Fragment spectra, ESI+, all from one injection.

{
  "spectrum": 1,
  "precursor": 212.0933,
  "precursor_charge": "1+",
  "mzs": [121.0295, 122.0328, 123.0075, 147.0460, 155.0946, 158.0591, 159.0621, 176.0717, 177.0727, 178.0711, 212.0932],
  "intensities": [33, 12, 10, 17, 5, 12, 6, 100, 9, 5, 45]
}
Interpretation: Losses from the precursor: 2 H2O to 176.0717, C3H9NO2 to 121.0295. No formula scored well. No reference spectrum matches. Retention time: 12.6 min. CE 14.5.

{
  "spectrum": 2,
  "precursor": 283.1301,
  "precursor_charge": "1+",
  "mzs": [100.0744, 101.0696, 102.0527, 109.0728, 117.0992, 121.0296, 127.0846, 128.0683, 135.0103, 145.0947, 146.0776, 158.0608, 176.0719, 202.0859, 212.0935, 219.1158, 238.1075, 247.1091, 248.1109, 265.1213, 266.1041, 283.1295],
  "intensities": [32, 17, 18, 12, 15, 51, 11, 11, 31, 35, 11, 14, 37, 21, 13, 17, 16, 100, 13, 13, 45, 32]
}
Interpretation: Losses from the precursor: NH3 to 266.1041, 2 H2O to 247.1091, CH3NO to 238.1075. Low-mass fragments fit 101.0696 C4H9N2O+, 100.0744 C5H10NO+. No formula scored well. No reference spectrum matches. Retention time: 12.6 min. CE 20.

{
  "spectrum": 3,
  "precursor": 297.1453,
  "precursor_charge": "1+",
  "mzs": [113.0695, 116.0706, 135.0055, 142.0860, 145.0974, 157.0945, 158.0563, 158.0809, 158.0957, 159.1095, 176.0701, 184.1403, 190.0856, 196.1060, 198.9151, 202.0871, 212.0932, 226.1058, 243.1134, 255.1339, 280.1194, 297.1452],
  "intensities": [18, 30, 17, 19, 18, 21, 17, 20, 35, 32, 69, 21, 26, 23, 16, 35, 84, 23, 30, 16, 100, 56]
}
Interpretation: Losses from the precursor: NH3 to 280.1194, C2H2O to 255.1339, 3 H2O to 243.1134. Low-mass fragments fit 113.0695 C5H9N2O+. No formula scored well. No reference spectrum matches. Retention time: 12.6 min. CE 21.

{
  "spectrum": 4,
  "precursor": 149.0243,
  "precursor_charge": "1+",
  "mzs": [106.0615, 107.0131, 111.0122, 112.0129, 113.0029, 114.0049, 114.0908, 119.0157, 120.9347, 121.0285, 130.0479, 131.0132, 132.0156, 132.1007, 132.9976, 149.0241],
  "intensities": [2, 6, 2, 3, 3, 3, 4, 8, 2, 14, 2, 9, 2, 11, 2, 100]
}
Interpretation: Losses from the precursor: H2O to 131.0132, CO to 121.0285, 2 H2O to 113.0029, C2H2O to 107.0131. No formula scored well. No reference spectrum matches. Retention time: 12.6 min. CE 9.

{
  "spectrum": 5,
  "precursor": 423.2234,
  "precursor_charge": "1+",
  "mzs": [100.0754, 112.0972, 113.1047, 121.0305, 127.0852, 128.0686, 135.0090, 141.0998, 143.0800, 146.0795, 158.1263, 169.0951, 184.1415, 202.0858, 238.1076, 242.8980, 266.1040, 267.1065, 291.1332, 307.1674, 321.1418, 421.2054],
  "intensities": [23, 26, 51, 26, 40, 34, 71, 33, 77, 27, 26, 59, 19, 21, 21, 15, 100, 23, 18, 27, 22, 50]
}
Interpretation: Low-mass fragments fit 169.0951 C8H13N2O2+, 146.0795 C6H12NO3+, 143.0800 C6H11N2O2+, 127.0852 C6H11N2O+. No formula scored well. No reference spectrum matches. Retention time: 12.6 min. CE 31.

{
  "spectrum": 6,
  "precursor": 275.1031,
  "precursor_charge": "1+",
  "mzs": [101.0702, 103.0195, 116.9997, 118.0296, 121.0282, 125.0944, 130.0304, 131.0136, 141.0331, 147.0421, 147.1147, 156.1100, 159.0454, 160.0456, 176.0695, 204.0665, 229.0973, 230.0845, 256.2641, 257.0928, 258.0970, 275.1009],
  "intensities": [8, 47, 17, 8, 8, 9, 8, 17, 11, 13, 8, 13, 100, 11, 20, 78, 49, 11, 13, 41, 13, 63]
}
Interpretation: Losses from the precursor: H2O to 257.0928, CH2O2 to 229.0973. Low-mass fragments fit 125.0944 C8H13O+, 101.0702 C4H9N2O+. No formula scored well. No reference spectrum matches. Retention time: 12.7 min. CE 20.

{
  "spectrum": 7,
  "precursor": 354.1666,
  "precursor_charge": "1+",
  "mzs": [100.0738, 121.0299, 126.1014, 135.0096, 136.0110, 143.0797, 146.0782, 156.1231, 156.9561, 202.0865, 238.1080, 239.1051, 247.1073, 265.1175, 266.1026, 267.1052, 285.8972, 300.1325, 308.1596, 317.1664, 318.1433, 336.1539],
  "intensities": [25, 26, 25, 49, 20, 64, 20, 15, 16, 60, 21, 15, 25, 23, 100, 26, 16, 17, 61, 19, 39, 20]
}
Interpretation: Low-mass fragments fit 156.1231 C6H14N5+, 143.0797 C6H11N2O2+, 126.1014 C6H12N3+. No formula scored well. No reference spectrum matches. Retention time: 12.7 min. CE 26.

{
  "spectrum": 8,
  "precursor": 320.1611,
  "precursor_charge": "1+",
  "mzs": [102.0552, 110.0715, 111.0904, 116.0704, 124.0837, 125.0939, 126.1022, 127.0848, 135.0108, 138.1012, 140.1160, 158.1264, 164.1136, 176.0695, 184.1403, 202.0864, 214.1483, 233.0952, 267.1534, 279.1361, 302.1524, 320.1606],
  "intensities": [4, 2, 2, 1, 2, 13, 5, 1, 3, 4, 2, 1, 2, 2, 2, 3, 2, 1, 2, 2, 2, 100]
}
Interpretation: Low-mass fragments fit 138.1012 C7H12N3+, 127.0848 C6H11N2O+, 111.0904 C6H11N2+. Ranked ion formulas (unconfirmed): C13H26N3O4S+ (42% of fragment height). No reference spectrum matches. Retention time: 12.7 min. CE 23.

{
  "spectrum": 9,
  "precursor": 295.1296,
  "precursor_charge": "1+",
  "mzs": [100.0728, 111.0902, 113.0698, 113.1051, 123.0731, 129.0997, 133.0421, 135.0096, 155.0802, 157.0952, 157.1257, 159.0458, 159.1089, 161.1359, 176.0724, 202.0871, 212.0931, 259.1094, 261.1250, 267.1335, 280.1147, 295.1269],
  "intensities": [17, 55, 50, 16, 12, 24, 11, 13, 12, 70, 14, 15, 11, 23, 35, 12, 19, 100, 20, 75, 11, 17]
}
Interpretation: Losses from the precursor: CO to 267.1335. Low-mass fragments fit 157.0952 C7H13N2O2+, 113.0698 C5H9N2O+, 111.0902 C6H11N2+. No formula scored well. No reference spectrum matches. Retention time: 12.7 min. CE 21.

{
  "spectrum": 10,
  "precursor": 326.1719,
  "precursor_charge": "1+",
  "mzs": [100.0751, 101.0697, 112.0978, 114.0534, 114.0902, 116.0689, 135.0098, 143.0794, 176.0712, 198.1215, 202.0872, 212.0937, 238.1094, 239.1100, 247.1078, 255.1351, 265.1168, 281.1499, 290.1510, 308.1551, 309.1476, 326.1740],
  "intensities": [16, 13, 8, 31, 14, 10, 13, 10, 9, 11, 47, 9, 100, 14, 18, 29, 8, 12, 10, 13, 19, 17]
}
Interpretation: Losses from the precursor: 2 H2O to 290.1510, CH3NO to 281.1499. Low-mass fragments fit 114.0902 C6H12NO+, 114.0534 C5H8NO2+, 101.0697 C4H9N2O+, 100.0751 C5H10NO+. No formula scored well. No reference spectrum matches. Retention time: 12.7 min. CE 24.

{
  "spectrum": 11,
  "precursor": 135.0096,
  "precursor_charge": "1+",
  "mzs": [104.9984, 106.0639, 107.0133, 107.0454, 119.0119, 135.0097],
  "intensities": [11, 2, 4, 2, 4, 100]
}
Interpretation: Losses from the precursor: CH2O to 104.9984. No formula scored well. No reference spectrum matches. Retention time: 12.7 min. CE 8.

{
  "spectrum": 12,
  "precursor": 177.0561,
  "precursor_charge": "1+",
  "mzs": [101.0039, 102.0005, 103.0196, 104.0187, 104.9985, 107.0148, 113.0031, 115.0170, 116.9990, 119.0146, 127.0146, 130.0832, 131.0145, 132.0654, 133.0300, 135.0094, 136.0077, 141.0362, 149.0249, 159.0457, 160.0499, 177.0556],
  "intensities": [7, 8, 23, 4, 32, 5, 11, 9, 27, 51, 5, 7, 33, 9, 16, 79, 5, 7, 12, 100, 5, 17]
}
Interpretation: Likely aluminium adduct ion: AlC5H12NO4+. Retention time: 12.7 min. CE 11.7.

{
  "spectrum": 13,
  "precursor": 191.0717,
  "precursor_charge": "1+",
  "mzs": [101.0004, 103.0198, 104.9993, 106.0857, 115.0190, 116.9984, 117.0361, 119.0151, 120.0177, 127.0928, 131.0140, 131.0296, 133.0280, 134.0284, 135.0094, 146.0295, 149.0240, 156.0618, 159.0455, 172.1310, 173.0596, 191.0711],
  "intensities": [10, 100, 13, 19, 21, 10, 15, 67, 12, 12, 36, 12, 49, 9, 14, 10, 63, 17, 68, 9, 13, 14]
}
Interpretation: Losses from the precursor: CH4O to 159.0455, C3H6 to 149.0240, C4H8 to 135.0094. No formula scored well. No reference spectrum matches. Retention time: 12.8 min. CE 13.

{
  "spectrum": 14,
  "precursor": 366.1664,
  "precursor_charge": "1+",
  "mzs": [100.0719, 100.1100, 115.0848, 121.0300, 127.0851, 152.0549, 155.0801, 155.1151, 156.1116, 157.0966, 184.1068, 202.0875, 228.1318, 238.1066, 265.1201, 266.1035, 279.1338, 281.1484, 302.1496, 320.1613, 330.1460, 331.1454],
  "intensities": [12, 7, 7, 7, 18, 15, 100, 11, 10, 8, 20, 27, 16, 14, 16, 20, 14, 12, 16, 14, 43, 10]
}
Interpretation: Losses from the precursor: 2 H2O to 330.1460, CH2O2 to 320.1613, CH2O2 + H2O to 302.1496. Low-mass fragments fit 156.1116 C7H14N3O+, 155.0801 C7H11N2O2+, 127.0851 C6H11N2O+. No formula scored well. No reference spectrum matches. Retention time: 12.8 min. CE 27.

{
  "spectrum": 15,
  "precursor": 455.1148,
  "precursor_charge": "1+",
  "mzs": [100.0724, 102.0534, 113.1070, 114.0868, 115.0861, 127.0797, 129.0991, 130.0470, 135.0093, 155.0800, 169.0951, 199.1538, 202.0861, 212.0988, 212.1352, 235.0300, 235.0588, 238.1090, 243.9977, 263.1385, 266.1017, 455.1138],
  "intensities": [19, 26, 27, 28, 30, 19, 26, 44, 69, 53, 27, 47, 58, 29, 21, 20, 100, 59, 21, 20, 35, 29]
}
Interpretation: Low-mass fragments fit 169.0951 C8H13N2O2+, 155.0800 C7H11N2O2+. No formula scored well. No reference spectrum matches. Retention time: 12.8 min. CE 34.

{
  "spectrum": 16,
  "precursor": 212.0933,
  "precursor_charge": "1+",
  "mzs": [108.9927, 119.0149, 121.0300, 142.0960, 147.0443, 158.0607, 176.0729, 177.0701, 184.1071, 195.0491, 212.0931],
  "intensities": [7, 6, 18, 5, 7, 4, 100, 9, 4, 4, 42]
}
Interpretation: Losses from the precursor: 2 H2O to 176.0729, C3H9NO2 to 121.0300. No formula scored well. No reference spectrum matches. Retention time: 12.8 min. CE 14.5.

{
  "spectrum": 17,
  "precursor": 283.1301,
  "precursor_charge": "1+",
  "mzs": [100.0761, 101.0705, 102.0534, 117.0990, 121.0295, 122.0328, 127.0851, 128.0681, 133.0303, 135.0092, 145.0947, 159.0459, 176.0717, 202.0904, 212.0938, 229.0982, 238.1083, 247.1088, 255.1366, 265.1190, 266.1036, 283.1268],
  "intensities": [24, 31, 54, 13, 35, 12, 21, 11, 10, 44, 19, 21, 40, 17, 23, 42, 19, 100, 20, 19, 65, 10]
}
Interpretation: Likely formula C10H22N2O5S ([M+H]+, ion C10H23N2O5S+). Retention time: 12.8 min. CE 20.
Assigned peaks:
- 101.0705 C4H9N2O+
- 102.0534 C4H8NO2+
- 127.0851 C6H11N2O+
- 133.0303 C5H9O2S+
- 135.0092 C4H7O3S+
- 145.0947 C6H13N2O2+
- 159.0459 C7H11O2S+
- 176.0717 C7H14NO2S+
- 212.0938 C7H18NO4S+ loss of C3H5NO
- 229.0982 C10H17N2O2S+ loss of 3 H2O
- 238.1083 C9H20NO4S+ loss of CH3NO
- 247.1088 C10H19N2O3S+ loss of 2 H2O
- 265.1190 C10H21N2O4S+ loss of H2O
- 266.1036 C10H20NO5S+ loss of NH3
- 283.1268 C10H23N2O5S+ (precursor)

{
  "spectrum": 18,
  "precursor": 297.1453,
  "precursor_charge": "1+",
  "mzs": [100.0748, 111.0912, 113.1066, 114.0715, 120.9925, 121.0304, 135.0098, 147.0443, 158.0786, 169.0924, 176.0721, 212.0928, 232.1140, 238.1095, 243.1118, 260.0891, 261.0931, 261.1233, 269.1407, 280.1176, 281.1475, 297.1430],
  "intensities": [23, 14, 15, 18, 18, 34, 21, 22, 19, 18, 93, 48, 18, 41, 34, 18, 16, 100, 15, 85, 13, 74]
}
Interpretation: Losses from the precursor: NH3 to 280.1176, 2 H2O to 261.1233. Low-mass fragments fit 113.1066 C6H13N2+, 100.0748 C5H10NO+. Ranked ion formulas (unconfirmed): C11H25N2O5S+ (33% of fragment height). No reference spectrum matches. Retention time: 12.8 min. CE 21.

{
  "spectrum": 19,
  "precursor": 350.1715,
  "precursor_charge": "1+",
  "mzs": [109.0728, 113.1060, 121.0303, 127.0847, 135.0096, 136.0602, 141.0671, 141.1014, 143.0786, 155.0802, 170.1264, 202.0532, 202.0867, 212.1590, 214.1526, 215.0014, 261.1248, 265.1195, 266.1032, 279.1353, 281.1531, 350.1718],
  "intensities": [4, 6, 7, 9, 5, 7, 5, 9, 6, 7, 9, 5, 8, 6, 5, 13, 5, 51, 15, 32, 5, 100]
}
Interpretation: Low-mass fragments fit 155.0802 C7H11N2O2+, 136.0602 C5H6N5+, 113.1060 C6H13N2+. No formula scored well. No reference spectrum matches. Retention time: 12.8 min. CE 26.

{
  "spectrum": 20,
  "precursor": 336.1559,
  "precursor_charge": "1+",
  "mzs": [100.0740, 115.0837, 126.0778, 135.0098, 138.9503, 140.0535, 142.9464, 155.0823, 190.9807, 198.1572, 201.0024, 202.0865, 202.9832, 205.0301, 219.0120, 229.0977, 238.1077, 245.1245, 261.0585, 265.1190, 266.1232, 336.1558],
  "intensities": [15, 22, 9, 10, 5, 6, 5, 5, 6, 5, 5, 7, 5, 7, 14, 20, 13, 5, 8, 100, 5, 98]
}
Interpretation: Ranked ion formulas (unconfirmed): C13H26N3O5S+ (41% of fragment height). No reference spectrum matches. Retention time: 12.8 min. CE 24.

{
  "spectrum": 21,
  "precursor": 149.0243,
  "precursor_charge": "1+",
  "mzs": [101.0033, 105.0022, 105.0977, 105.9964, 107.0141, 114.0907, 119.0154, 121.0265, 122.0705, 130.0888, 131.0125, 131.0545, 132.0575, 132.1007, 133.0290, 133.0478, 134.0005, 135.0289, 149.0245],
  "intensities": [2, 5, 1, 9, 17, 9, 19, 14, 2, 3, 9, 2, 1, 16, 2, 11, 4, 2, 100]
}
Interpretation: Losses from the precursor: H2O to 131.0125, C2H2O to 107.0141. No formula scored well. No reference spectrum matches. Retention time: 12.8 min. CE 9.

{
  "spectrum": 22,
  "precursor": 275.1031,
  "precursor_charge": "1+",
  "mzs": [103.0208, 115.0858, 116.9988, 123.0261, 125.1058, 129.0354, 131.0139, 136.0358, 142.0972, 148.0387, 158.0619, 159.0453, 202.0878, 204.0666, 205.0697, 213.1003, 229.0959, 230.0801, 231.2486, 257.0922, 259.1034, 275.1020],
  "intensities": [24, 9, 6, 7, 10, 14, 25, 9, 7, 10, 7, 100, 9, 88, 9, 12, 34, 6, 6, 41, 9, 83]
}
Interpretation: Losses from the precursor: H2O to 257.0922. Low-mass fragments fit 125.1058 C7H13N2+. No formula scored well. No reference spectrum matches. Retention time: 12.9 min. CE 20.

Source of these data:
Organism or sample type: Homo sapiens
Mass spectrometer: Agilent 6550 QTOF
Sample metadata: method: HILIC positive mode; material: follicular fluid; sample source: Follicular fluid; fertility status: Control
Project: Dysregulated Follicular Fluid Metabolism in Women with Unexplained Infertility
